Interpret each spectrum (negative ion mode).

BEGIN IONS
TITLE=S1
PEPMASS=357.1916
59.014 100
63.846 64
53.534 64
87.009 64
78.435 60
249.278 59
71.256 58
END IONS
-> Ion formula C18H29O7-; adduct and structure open. Much of the strong signal is not assigned to this ion. RT 17.8 min. CE 30.

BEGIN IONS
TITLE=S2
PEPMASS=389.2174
59.014 100 C2H3O2-
END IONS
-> Tentative composition C19H33O8-. A better scan would help confirm this. Confidence 0.89. The spectrum may be mixed. RT 17.8 min. CE 30.

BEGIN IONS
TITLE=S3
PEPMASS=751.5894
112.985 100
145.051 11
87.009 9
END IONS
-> Not annotated. RT 17.8 min. CE 30.

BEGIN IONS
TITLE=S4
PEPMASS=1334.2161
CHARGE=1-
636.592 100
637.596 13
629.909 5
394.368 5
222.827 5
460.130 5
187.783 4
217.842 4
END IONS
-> Tentative composition C82H161N2O10-. This ion alone may not settle the call. Much of the strong signal is not assigned to this ion. RT 17.8 min. CE 30.

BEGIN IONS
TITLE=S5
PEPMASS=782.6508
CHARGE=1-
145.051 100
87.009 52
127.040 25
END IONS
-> Unassigned. RT 17.8 min. CE 30.

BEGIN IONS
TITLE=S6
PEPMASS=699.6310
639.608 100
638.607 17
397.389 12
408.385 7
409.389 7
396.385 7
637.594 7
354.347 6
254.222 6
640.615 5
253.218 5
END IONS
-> Tentative formulas, best first: C46H83O4- (score 0.17, explains 40%). RT 17.8 min. CE 30.

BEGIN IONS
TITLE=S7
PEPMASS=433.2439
59.014 100 C2H3O2-
244.976 73
87.009 36 C3H3O3-
99.044 27 C5H7O2-
388.386 27
347.677 27
366.056 27
END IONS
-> Tentative composition C21H37O9-. This ion alone may not settle the call. Confidence 0.83. The spectrum may be mixed. RT 17.8 min. CE 30.

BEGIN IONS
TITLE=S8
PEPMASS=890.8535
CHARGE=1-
283.264 100 C18H35O2-
606.583 12 C39H76NO3-
816.668 9
817.679 7
284.268 7
209.155 6 C13H21O2-
168.042 5
END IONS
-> Tentative composition C57H112NO5-. Confidence 0.62. RT 17.8 min. CE 30.

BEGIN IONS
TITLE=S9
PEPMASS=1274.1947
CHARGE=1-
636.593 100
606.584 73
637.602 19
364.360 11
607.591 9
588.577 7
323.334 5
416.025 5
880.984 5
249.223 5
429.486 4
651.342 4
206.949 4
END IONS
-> Tentative composition C80H157N2O8-. Much of the strong signal is not assigned to this ion. RT 17.8 min. CE 30.

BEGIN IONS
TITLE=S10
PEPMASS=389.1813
59.014 100 C2H3O2-
END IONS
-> Ion formula C18H29O9-; adduct and structure open. Confidence 0.90. The spectrum may be mixed. RT 17.8 min. CE 30.

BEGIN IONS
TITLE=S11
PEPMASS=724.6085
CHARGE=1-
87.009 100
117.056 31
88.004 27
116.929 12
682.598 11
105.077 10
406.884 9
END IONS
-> Mass differences fit C2H2O to 682.598. Tentative formulas, best first: C43H82NO7- (score 0.88, explains 72%). The first would be C41H79NO5 as [M+CH3COO]-. Under C43H82NO7-: main product ions: 682.598 C41H80NO6-, 117.056 C5H9O3-, 88.004 C2H2NO3-, 87.009 C3H3O3-. RT 17.8 min. CE 30.

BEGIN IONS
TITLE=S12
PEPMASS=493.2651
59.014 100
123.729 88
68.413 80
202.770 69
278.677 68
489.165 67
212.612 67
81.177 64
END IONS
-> Tentative composition C23H41O11-. This ion alone may not settle the call. Much of the strong signal is not assigned to this ion. The spectrum may be mixed. RT 17.8 min. CE 30.

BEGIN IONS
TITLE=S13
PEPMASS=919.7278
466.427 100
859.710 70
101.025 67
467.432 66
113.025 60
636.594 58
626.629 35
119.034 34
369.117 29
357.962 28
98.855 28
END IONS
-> Lipid HexCer 43:0;O4 (C49H97NO10, [M+CH3COO]-); chains and positions are not fixed. The selected precursor is its M+1 isotope peak. Confidence 0.91. RT 17.8 min. CE 30.

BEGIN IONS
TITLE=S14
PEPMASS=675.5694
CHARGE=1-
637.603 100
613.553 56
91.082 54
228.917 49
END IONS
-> Likely inorganic or metal-containing ion. Confidence 0.65. RT 17.8 min. CE 30.

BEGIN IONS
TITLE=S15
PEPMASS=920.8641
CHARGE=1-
636.593 100 C40H78NO4-
637.600 13
283.265 12
847.692 12
168.045 8
254.249 8 C16H32NO-
604.766 5
466.439 5
675.416 5
98.871 4
END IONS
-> Ion formula C58H114NO6-; adduct and structure open. A better scan would help confirm this. Confidence 0.91. RT 17.8 min. CE 30.

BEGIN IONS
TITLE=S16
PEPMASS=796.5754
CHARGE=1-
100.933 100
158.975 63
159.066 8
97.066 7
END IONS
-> Not annotated. RT 17.8 min. CE 30.

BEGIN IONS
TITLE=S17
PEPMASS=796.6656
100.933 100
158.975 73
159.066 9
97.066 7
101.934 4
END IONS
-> No confident match or formula. The spectrum may be mixed. RT 17.8 min. CE 30.

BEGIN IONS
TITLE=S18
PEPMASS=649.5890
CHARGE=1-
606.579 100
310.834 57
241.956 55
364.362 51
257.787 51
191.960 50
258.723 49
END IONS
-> Likely inorganic or metal-containing ion. Confidence 0.65. RT 17.8 min. CE 30.

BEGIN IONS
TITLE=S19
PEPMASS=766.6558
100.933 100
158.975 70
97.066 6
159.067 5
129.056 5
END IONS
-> Tentative composition C46H88NO7-. This ion alone may not settle the call. Much of the strong signal is not assigned to this ion. The spectrum may be mixed. RT 17.8 min. CE 30.

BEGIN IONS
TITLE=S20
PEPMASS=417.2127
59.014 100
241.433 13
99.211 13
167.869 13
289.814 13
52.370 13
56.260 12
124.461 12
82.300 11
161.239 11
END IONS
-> Tentative composition C20H33O9-. Much of the strong signal is not assigned to this ion. The spectrum may be mixed. RT 17.8 min. CE 30.

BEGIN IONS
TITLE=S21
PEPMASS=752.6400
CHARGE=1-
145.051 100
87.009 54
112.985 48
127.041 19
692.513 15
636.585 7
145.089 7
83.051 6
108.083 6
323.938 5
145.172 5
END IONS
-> Not annotated. RT 17.8 min. CE 30.

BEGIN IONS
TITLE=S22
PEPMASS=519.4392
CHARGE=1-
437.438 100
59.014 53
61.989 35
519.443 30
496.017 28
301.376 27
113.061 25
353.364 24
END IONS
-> No confident match or formula. The spectrum may be mixed. RT 17.8 min. CE 30.

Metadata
Organism or sample type: Caenorhabditis elegans
Instrument: Thermo Orbitrap ID-X Tribrid
This injection: time: day 1 adult; genotype: osm-8(dr170) ptr-23(dr180) double mutant; material: whole worms (day 1 adults); medium: NGM plates with OP50, 51 mM NaCl; method: negative mode lipidomics, C18; sample source: C.Elegans tissue
Title: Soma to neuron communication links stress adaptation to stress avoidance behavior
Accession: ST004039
